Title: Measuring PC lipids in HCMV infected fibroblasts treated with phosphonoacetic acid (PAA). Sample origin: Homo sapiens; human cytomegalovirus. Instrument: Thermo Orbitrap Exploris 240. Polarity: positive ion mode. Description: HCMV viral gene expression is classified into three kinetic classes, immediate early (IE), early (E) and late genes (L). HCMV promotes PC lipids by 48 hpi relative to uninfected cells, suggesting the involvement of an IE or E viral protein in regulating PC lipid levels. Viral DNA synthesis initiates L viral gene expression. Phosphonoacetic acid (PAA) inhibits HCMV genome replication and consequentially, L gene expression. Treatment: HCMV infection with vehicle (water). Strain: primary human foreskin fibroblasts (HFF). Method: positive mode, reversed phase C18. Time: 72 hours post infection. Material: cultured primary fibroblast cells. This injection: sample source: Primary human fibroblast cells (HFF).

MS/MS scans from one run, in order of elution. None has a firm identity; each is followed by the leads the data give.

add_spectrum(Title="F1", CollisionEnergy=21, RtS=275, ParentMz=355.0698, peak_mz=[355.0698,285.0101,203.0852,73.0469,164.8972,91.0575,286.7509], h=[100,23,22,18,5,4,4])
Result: Reads as siloxane background ion. (p = 0.95)

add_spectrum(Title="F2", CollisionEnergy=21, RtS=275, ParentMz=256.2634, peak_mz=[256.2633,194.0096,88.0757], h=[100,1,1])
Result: Composition C16H34NO+; not identified further. A better scan would help confirm this.

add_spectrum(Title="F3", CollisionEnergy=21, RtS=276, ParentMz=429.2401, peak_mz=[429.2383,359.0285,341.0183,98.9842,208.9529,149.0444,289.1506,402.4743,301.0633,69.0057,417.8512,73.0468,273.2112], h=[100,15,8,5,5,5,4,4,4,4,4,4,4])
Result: Reads as siloxane background ion. A better scan would help confirm this. (p = 0.93)

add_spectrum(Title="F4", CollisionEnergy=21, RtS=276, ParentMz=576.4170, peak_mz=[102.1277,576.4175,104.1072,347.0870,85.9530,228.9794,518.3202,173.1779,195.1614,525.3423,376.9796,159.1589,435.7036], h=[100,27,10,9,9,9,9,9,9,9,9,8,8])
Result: No confident match or formula.

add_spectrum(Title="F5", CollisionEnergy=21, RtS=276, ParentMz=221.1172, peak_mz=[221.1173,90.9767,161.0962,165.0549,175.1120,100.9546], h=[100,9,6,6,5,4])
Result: Composition C13H17O3+; not identified further. (p = 0.93).
Assigned peaks: 221.1173 = C13H17O3+ precursor; 175.1120 = C12H15O+ (loss of CH2O2); 165.0549 = C9H9O3+ (loss of C4H8); 161.0962 = C11H13O+ (loss of C2H4O2)
Candidates, with the chance of each: CC12CCC(=O)C(CCC(=O)O)C1CCC2=O as [M+H-H2O]+: 8%; 3-(2,2-dimethyl-3H-1-benzofuran-6-yl)propanoic acid, CC1(C)Cc2ccc(CCC(=O)O)cc2O1 as [M+H]+: 4%; none of these: 88%

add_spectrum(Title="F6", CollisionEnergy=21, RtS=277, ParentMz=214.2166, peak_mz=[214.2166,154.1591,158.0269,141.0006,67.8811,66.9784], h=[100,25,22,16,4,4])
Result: Tentative composition C13H28NO+.

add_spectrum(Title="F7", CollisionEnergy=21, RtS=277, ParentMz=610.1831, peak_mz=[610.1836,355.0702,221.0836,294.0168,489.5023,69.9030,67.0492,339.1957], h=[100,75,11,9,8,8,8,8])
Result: Reads as siloxane background ion. A better scan would help confirm this. (p = 0.93)

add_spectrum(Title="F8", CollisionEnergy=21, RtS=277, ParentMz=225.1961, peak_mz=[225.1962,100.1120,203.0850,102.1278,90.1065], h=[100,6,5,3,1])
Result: Tentative composition C13H25N2O+. (p = 0.72).
Assigned peaks: 225.1962 = C13H25N2O+ precursor; 102.1278 = C6H16N+; 100.1120 = C6H14N+
Candidates for C13H24N2O [M+H]+, with the chance of each: Dicyclohexylurea, O=C(NC1CCCCC1)NC1CCCCC1: 21%; none of these: 79%

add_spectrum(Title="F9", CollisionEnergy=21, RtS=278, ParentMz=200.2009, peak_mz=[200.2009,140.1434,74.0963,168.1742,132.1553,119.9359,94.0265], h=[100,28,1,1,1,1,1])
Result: Likely formula C12H25NO ([M+H]+, ion C12H26NO+). (p = 0.76).
Assigned peaks: 200.2009 = C12H26NO+ precursor; 140.1434 = C9H18N+ (loss of C3H8O); 74.0963 = C4H12N+

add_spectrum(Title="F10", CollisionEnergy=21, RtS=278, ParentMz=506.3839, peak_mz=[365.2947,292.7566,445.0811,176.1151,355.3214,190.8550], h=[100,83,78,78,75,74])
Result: Tentative composition C30H52NO5+. A better scan would help confirm this. Some main peaks are unassigned, so the spectrum may be mixed.

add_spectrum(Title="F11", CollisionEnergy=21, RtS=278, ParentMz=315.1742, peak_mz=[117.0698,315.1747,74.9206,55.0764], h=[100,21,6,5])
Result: Tentative composition C23H23O+. A better scan would help confirm this. (p = 0.76).
Assigned peaks: 315.1747 = C23H23O+ precursor; 117.0698 = C9H9+

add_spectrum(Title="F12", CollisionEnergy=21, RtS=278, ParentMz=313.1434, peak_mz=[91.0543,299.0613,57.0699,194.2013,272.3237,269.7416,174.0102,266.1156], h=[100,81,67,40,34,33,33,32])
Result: [M+H]+ of C19H20O4; a weak lead is Benzyl butyl phthalate, CCCCOC(=O)c1ccccc1C(=O)OCc1ccccc1 or something close to it.

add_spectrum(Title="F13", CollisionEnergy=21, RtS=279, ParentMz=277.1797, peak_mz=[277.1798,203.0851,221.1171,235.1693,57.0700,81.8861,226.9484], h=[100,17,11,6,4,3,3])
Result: Tentative composition C17H25O3+.

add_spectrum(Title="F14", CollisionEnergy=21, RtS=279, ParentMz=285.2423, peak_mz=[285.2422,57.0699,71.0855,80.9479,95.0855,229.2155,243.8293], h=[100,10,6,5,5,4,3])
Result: Likely formula C17H32O3 ([M+H]+, ion C17H33O3+). (p = 0.88).
Assigned peaks: 285.2422 = C17H33O3+ precursor; 229.2155 = C14H29O2+ (loss of C3H4O); 95.0855 = C7H11+; 71.0855 = C5H11+; 57.0699 = C4H9+

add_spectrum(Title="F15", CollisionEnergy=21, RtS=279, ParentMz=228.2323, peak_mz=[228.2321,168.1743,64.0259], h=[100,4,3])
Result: Likely formula C14H29NO ([M+H]+, ion C14H30NO+). A better scan would help confirm this. (p = 0.73).
Assigned peaks: 228.2321 = C14H30NO+ precursor; 168.1743 = C11H22N+ (loss of C3H8O)

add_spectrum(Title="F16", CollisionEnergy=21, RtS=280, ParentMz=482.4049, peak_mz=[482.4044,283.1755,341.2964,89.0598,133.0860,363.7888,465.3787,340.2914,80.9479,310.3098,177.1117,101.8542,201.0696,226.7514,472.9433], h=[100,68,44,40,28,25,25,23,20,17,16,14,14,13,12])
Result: Composition C25H56NO7+; not identified further. A better scan would help confirm this.

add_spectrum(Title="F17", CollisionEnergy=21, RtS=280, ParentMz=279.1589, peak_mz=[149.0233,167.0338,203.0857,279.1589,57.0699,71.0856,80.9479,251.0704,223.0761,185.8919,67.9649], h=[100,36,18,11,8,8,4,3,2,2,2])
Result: Tentatively MEHP, CCCCC(CC)COC(=O)c1ccccc1C(=O)O (C16H22O4, [M+H]+). Likely class: Benzene and substituted derivatives. (p = 0.66).
Assigned peaks: 279.1589 = C16H23O4+ precursor; 167.0338 = C8H7O4+; 149.0233 = C8H5O3+; 71.0856 = C5H11+; 57.0699 = C4H9+
Candidates for C16H22O4 [M+H]+, with the chance of each: MEHP, CCCCC(CC)COC(=O)c1ccccc1C(=O)O: 66%; Octyl hydrogen phthalate, CCCCCCCCOC(=O)c1ccccc1C(=O)O: 4%; none of these: 30%

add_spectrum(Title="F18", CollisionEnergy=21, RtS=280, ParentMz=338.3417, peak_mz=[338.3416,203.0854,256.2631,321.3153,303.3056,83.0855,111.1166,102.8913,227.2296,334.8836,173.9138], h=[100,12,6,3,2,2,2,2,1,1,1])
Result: Composition C22H44NO+; not identified further.

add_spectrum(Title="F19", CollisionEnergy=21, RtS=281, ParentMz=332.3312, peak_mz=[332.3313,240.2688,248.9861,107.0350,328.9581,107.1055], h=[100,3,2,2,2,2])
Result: [M]+ of C23H42N; probably Benzyl-dimethyl-tetradecylammonium, CCCCCCCCCCCCCC[N+](C)(C)Cc1ccccc1 or a near isomer.

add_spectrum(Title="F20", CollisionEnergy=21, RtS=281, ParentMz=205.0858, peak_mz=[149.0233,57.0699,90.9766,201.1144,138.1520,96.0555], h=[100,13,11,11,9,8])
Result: Composition C12H13O3+; not identified further. (p = 0.97).
Assigned peaks: 149.0233 = C8H5O3+ (loss of C4H8); 57.0699 = C4H9+
Candidates for C12H14O4 [M+H-H2O]+, with the chance of each: Diethyl phthalate, CCOC(=O)c1ccccc1C(=O)OCC: 30%; Monobutyl phthalate, CCCCOC(=O)c1ccccc1C(=O)O: 5%; none of these: 65%

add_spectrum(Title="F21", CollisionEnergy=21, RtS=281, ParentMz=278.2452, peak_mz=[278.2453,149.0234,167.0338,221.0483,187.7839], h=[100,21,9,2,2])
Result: Composition C16H33NNaO+; not identified further. This ion alone may not settle the call.

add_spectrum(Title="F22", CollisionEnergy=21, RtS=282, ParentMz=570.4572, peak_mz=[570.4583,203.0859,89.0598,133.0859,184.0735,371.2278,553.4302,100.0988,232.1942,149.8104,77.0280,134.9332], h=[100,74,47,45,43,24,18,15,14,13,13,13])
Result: Neutral losses: NH3 to 553.4302.

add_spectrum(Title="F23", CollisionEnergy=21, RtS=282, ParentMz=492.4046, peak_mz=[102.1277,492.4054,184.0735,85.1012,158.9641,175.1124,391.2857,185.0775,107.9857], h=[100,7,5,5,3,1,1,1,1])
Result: Tentatively CCCCCCNC(=O)CCC(C)C1CCC2C3C(O)CC4CC(O)CCC4(C)C3CC(O)C12C (C30H53NO4, [M+H]+). (p = 0.51).
Assigned peaks: 492.4054 = C30H54NO4+ precursor; 102.1277 = C6H16N+; 85.1012 = C6H13+
Candidates for C30H53NO4 [M+H]+, with the chance of each: CCCCCCNC(=O)CCC(C)C1CCC2C3C(O)CC4CC(O)CCC4(C)C3CC(O)C12C: 51%; CCCCCCNC(=O)CCC(C)C1CCC2C3C(O)C(O)C4CC(O)CCC4(C)C3CCC12C (in silico): 4%; none of these: 45%

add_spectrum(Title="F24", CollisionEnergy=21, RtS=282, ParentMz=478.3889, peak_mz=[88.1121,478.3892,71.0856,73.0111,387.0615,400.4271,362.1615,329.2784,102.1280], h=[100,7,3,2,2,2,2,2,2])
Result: Tentative composition C29H52NO4+. Likely class: Steroids and steroid derivatives. (p = 0.74).
Assigned peaks: 478.3892 = C29H52NO4+ precursor; 88.1121 = C5H14N+

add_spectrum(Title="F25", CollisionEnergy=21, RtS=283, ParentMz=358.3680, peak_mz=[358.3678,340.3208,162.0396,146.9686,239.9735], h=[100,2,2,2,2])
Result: Tentative composition C22H48NO2+.
